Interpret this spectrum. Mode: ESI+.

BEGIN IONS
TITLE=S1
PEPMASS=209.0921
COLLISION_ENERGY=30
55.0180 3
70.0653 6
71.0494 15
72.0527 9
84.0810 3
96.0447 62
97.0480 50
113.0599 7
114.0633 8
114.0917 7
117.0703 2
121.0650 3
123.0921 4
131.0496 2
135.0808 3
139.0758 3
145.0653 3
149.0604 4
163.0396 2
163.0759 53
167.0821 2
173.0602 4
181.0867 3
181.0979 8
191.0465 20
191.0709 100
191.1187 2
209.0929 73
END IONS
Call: Ion formula probably C10H13N2O3+. A better scan would help confirm this.

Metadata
Acquired on: Thermo Orbitrap Exploris 480
Preparation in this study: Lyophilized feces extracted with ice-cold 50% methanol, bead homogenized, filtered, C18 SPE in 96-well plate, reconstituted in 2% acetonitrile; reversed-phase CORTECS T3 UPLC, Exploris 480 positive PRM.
This injection: extract: 50% methanol, C18 solid phase extraction; clinical group: healthy control; material: feces; condition: Control; chromatography: Reversed phase; CORTECS UPLC T3 (50 x 2.1mm, 1.6um)
Title: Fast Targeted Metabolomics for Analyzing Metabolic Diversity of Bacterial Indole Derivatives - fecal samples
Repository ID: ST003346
